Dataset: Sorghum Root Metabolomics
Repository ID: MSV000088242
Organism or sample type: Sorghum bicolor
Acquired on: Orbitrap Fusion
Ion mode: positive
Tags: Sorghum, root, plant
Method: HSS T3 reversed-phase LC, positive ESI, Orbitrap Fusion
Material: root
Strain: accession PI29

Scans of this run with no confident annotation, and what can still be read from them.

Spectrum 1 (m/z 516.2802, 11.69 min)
91.895 [4.7]  113.095 [22.6](C7H13O+)  119.085 [6.3](C9H11+)  173.133 [5.2]  175.147 [5.2](C13H19+)  177.126 [4.6](C12H17O+)  189.164 [8.5](C14H21+)  191.142 [60.6](C13H19O+)  215.179 [18.4](C16H23+)  233.190 [100.0](C16H25O+)
Annotation: Best ion formula, uncertain: C25H42NO10+. Confidence 0.57.

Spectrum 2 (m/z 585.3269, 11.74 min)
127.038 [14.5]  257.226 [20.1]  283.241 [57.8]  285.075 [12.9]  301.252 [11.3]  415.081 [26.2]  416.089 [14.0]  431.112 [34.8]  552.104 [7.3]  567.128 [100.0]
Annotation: Ion formula C30H49O11+; adduct and structure open. A better scan would help confirm this. Some main peaks are unassigned, so the spectrum may be mixed.

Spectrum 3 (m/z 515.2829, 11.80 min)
89.004 [4.1]  177.053 [4.4](C10H9O3+)  335.219 [50.1](C18H32NaO4+ (C6H12O6 lost))  353.229 [100.0](C18H34NaO5+ (C6H10O5 lost))  474.549 [4.4]
Annotation: Best ion formula, uncertain: C24H44NaO10+. Confidence 0.76.

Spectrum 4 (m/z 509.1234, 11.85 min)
255.065 [100.0](C15H11O4+)  289.053 [42.2]  349.122 [4.4]  383.091 [60.5](C24H15O5+ (C6H6O3 lost))  384.099 [69.3]  509.123 [44.4](C30H21O8+ (precursor))
Annotation: Best ion formula, uncertain: C30H21O8+. Another ion of the same compound would help confirm this. Confidence 0.70.

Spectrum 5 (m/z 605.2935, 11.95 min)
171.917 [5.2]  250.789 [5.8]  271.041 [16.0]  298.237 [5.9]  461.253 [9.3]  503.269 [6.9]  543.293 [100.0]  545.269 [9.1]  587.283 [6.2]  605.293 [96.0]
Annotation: C30H46NaO11+; most likely C30H46O11 as [M+Na]+. No structure assigned.

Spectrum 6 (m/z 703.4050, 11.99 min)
85.028 [25.9](C4H5O2+)  119.085 [21.4](C9H11+)  127.038 [42.2](C6H7O3+)  135.116 [26.5](C10H15+)  149.132 [23.5](C11H17+)  189.163 [23.8](C14H21+)  191.179 [100.0](C14H23+)  201.163 [56.8](C15H21+)  203.179 [66.0](C15H23+)  217.195 [22.1](C16H25+)
Annotation: Best ion formula, uncertain: C39H59O11+. Confidence 0.60.

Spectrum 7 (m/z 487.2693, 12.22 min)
147.044 [100.0](C9H7O2+)  161.132 [30.9](C12H17+)  175.148 [24.9](C13H19+)  255.210 [25.0](C19H27+)  257.226 [23.7](C19H29+)  279.210 [24.9](C21H27+)  285.222 [25.5]  291.101 [32.6]  347.237 [29.0](C25H31O+ (C3H8O6 lost))  365.247 [55.8](C25H33O2+ (C3H6O5 lost))
Annotation: Best ion formula, uncertain: C28H39O7+. Confidence 0.76.

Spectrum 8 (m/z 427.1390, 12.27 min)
104.771 [5.4]  110.200 [6.2]  145.028 [51.0](C9H5O2+)  148.511 [8.6]  148.521 [7.7]  173.513 [12.2]  177.054 [100.0](C10H9O3+)  218.308 [6.8]  415.385 [6.1]
Annotation: Best ion formula, uncertain: C23H23O8+. Likely class: Cinnamic acids and derivatives. Confidence 0.88.
Possible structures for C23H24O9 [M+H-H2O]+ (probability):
  Diferuloyl glycerol, COc1cc(C=CC(=O)OCC(O)COC(=O)C=Cc2ccc(O)c(OC)c2)ccc1O: 0.16
  1,2-diferuloyl-glycerol, COc1cc(C=CC(=O)OCC(CO)OC(=O)C=Cc2ccc(O)c(OC)c2)ccc1O: 0.03
  none of these: 0.81

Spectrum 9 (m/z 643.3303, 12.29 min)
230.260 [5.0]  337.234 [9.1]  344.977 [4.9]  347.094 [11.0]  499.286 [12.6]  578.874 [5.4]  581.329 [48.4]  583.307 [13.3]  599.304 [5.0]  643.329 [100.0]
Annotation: Precursor loses C2H4O2 to 583.307. Formula candidates: C30H52NaO13+ (score 0.47, explains 77%). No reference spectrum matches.

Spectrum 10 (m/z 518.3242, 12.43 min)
147.118 [6.4]  151.111 [8.3](C10H15O+)  184.073 [100.0](C5H15NO4P+)  289.215 [6.6](C19H29O2+)  303.231 [22.1](C20H31O2+)  321.242 [18.8](C20H33O3+ (C6H16NO4P lost))  377.269 [24.9]  495.004 [6.8]
Annotation: A weak lead: LPC 18:3, C26H48NO7P, [M+H]+. Confidence 0.51.

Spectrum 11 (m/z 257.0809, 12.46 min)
117.033 [3.1]  119.049 [12.2](C8H7O+ (C7H6O3 lost))  123.044 [3.2]  137.024 [100.0](C7H5O3+ (C8H8O lost))  147.045 [38.5](C9H7O2+ (C6H6O2 lost))  163.039 [4.1](C9H7O3+ (C6H6O lost))  211.077 [6.8]  239.072 [3.6]  242.058 [3.4]  257.082 [6.3](C15H13O4+ (precursor))
Annotation: Best ion formula, uncertain: C15H13O4+. The call may need more than this one scan. Confidence 0.55.

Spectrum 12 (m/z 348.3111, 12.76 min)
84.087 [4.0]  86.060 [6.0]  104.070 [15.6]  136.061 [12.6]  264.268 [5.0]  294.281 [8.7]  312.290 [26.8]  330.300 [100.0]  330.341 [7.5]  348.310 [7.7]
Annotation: C19H42NO4+; most likely C19H41NO4 as [M+H]+. No structure assigned.

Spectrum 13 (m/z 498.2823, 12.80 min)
88.039 [12.6](C3H6NO2+)  93.059 [4.9]  95.084 [5.2](C7H11+)  106.050 [10.0](C3H8NO3+)  127.025 [5.2]  155.010 [12.4](C3H8O5P+)  239.237 [6.2](C16H31O+)  313.274 [100.0](C19H37O3+ (C3H8NO6P lost))  326.268 [11.9](C19H36NO3+ (C3H9O6P lost))  349.739 [5.1]
Annotation: Likely the lipid LPS 16:0 (C22H44NO9P, [M+H]+). Confidence 0.78.

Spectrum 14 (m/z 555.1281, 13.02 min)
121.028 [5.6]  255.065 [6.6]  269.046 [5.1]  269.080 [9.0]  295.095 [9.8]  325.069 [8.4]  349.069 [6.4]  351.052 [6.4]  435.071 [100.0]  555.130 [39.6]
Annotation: Ion formula C31H23O10+; adduct and structure open.

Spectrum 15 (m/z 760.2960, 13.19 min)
147.044 [86.2](C9H7O2+)  167.070 [12.0](C9H11O3+)  229.086 [14.6](C14H13O3+)  231.102 [14.1](C14H15O3+)  291.102 [8.7]  319.095 [9.8](C20H15O4+)  323.127 [8.7](C20H19O4+)  351.123 [19.4](C24H17NO2+•)  368.125 [23.1](C21H20O6+•)  383.149 [100.0](C25H21NO3+•)
Annotation: Best ion formula, uncertain: C41H46NO13+. Confidence 0.82.

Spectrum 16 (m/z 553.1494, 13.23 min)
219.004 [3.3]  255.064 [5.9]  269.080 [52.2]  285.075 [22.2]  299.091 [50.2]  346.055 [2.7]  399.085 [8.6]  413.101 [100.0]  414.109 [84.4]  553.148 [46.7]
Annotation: Formula candidates: C32H25O9+ (score 0.89, explains 93%). The first would be C32H24O9 as [M+H]+. Assuming C32H25O9+: fragments: 413.101 C25H17O6+, 399.085 C24H15O6+, 299.091 C17H15O5+, 285.075 C16H13O5+, 269.080 C16H13O4+, 255.064 C15H11O4+. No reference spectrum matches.

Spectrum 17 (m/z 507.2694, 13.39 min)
111.079 [4.6]  176.992 [40.0](C3H7NaO5P+)  195.003 [78.3](C3H9NaO6P+)  269.040 [13.1]  313.274 [100.0]  341.090 [5.6]  353.264 [5.3](C19H38NaO4+ (C3H7O5P lost))  415.221 [12.9](C19H37NaO6P+ (C3H8O3 lost))  433.233 [4.8](C21H38O7P+ (CH7NaO2 lost))  507.269 [12.1](C22H45NaO9P+ (precursor))
Annotation: Ion formula C22H45NaO9P+; adduct and structure open. Likely class: Glycerophospholipids. Confidence 1.00.

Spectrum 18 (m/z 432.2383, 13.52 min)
93.070 [5.0](C7H9+)  105.069 [100.0](C8H9+)  111.044 [5.5](C6H7O2+)  121.064 [37.3](C8H9O+)  129.054 [5.3](C6H9O3+)  139.058 [3.1]  147.064 [3.3]  174.090 [3.2]  321.971 [3.8]  322.125 [3.6]
Annotation: Best ion formula, uncertain: C24H34NO6+. Confidence 0.85.

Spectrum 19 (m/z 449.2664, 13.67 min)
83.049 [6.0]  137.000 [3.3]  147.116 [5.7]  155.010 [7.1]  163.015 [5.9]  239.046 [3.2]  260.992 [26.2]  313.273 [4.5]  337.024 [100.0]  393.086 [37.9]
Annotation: By mass alone: 147.116 C11H15+, 83.049 C5H7O+. No confident formula. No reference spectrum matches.

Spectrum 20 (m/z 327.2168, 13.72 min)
99.080 [9.3](C6H11O+)  107.049 [4.2](C7H7O+)  133.100 [9.8](C10H13+ (C8H18O5 lost))  151.111 [13.2](C10H15O+ (C8H16O4 lost))  165.127 [8.3](C11H17O+ (C7H14O4 lost))  179.106 [100.0](C11H15O2+ (C7H16O3 lost))  190.032 [4.2]  193.122 [7.0](C12H17O2+ (C6H14O3 lost))  207.101 [5.4]  263.199 [8.7](C17H27O2+ (CH2O2 + H2O lost))
Annotation: C18H31O5+; most likely C18H30O5 as [M+H]+. No structure assigned. Confidence 0.71.

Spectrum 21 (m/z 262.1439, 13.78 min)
140.909 [3.9]  203.131 [4.6]  203.179 [3.8]  206.082 [6.4]  246.112 [8.0](C14H16NO3+ (CH4 lost))  247.120 [16.1](C14H17NO3+•)  262.144 [100.0](C15H20NO3+ (precursor))
Annotation: C15H20NO3+; most likely C15H19NO3 as [M+H]+. No structure assigned. A better scan would help confirm this. Confidence 0.75.

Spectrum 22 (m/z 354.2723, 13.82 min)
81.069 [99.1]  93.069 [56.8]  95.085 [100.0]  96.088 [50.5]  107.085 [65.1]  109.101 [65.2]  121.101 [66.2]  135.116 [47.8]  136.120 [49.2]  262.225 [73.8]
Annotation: A weak lead: MG 18:3, C21H36O4, [M+H]+. The selected precursor is its M+1 isotope peak. Confidence 0.53.

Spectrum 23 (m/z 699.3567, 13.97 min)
232.207 [3.1]  334.138 [3.2]  365.101 [4.5](C21H17O6+)  420.513 [3.5]  447.496 [3.1]  537.303 [43.3]  639.972 [3.2]  699.356 [100.0](C33H56NaO14+ (precursor))
Annotation: Best ion formula, uncertain: C33H56NaO14+. A better scan would help confirm this. Confidence 0.88.

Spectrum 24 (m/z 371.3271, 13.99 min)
105.069 [15.1](C8H9+)  110.085 [5.6]  218.168 [6.5]  250.285 [5.5]  268.263 [100.0](C17H34NO+ (C4H9NO2 lost))
Annotation: Best ion formula, uncertain: C21H43N2O3+. Confidence 0.88.

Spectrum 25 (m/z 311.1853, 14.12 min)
111.044 [4.3](C6H7O2+)  153.054 [13.3](C8H9O3+ (C9H18O2 lost))  167.089 [2.8]  169.819 [2.1]  174.844 [2.1]  181.122 [4.6](C11H17O2+ (C6H10O3 lost))  191.106 [7.9](C12H15O2+ (C5H12O3 lost))  209.117 [100.0](C12H17O3+ (C5H10O2 lost))  237.112 [6.5]  253.205 [2.0]
Annotation: C17H27O5+; most likely C17H26O5 as [M+H]+. No structure assigned. Confidence 0.89.

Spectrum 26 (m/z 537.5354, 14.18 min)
110.891 [3.1]  271.176 [3.3]  281.295 [14.8](C18H37N2+)  282.279 [100.0](C18H36NO+)  299.305 [6.2](C18H39N2O+)  357.158 [2.9]  399.305 [3.3]
Annotation: [M+H]+ of C34H68N2O2; a weak lead is N-[2-(hexadecanoylamino)ethyl]hexadecanamide, CCCCCCCCCCCCCCCC(=O)NCCNC(=O)CCCCCCCCCCCCCCC or something close to it. Likely class: Fatty Acyls. Confidence 0.51.
Possible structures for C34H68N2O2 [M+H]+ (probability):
  N-[2-(hexadecanoylamino)ethyl]hexadecanamide, CCCCCCCCCCCCCCCC(=O)NCCNC(=O)CCCCCCCCCCCCCCC: 0.42
  2-hexyl-N-[2-(2-hexyldecanoylamino)ethyl]decanamide, CCCCCCCCC(CCCCCC)C(=O)NCCNC(=O)C(CCCCCC)CCCCCCCC: 0.04
  none of these: 0.54

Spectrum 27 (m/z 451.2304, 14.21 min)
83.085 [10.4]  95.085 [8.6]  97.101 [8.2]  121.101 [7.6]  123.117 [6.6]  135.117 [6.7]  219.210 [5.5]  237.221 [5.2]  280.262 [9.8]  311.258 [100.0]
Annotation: By mass alone: 123.117 C9H15+, 121.101 C9H13+, 97.101 C7H13+, 95.085 C7H11+, 83.085 C6H11+. No confident formula. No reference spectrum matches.

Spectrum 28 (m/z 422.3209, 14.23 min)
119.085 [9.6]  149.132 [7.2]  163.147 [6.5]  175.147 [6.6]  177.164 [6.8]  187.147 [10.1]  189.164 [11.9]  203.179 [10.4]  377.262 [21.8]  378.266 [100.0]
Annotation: Precursor loses C2H7N to 377.262. By mass alone: 163.147 C12H19+, 149.132 C11H17+, 119.085 C9H11+. No confident formula. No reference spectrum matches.

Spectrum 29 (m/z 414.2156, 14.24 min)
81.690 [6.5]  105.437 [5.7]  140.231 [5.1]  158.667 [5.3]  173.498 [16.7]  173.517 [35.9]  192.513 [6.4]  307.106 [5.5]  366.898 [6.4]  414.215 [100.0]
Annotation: Best ion formula, uncertain: C21H33KN3O3+. Another ion of the same compound would help confirm this.

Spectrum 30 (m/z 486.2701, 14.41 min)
109.101 [9.3](C8H13+)  121.101 [11.2](C9H13+)  133.101 [8.4](C10H13+)  137.095 [15.4](C9H13O+)  139.112 [8.3](C9H15O+)  241.195 [7.9](C18H25+)  249.222 [12.0]  259.205 [10.0](C18H27O+)  277.216 [100.0](C18H29O2+)  295.227 [50.9](C18H31O3+ (C6H9NO6 lost))
Annotation: Best ion formula, uncertain: C24H40NO9+. A better scan would help confirm this. Confidence 0.78.

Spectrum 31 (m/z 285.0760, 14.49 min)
210.883 [1.1]  228.894 [1.1]  242.057 [15.3](C14H10O4+•)  267.064 [2.6](C16H11O4+ (H2O lost))  270.052 [24.2](C15H10O5+•)  270.085 [1.3]  285.076 [100.0](C16H13O5+ (precursor))
Annotation: [M+H]+ of C16H12O5; a weak lead is Acacetin, COc1ccc(-c2cc(=O)c3c(O)cc(O)cc3o2)cc1 or something close to it. Confidence 0.54.
Possible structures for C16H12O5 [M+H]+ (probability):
  Acacetin, COc1ccc(-c2cc(=O)c3c(O)cc(O)cc3o2)cc1: 0.21
  Genkwanin, COc1cc(O)c2c(=O)cc(-c3ccc(O)cc3)oc2c1: 0.08
  none of these: 0.71

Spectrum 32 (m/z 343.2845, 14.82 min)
81.069 [42.1](C6H9+)  83.085 [60.6](C6H11+)  95.086 [50.4](C7H11+)  97.101 [43.1](C7H13+)  99.112 [40.4]  109.101 [55.4](C8H13+)  121.101 [88.6](C9H13+)  135.117 [100.0](C10H15+)  149.132 [45.2](C11H17+ (C9H22O4 lost))  214.020 [41.1]
Annotation: Likely the lipid MG 17:1 (C20H38O4, [M+H]+). Confidence 0.71.

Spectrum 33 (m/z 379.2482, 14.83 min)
183.028 [10.1](C8H7O5+ (C14H28 lost))  187.924 [4.6]  197.043 [6.9](C9H9O5+ (C13H26 lost))  379.248 [100.0](C22H35O5+ (precursor))
Annotation: C22H35O5+; most likely C22H34O5 as [M+H]+. No structure assigned. Confidence 0.70.

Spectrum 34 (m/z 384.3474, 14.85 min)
83.085 [90.6](C6H11+)  95.085 [79.2](C7H11+)  97.101 [100.0](C7H13+)  100.075 [58.4](C5H10NO+)  111.116 [55.5](C8H15+)  114.091 [66.8](C6H12NO+)  200.019 [55.1]  306.133 [56.2]  338.950 [59.1]  341.791 [59.9]
Annotation: C23H46NO3+; most likely C23H45NO3 as [M+H]+. No structure assigned. Confidence 0.79.
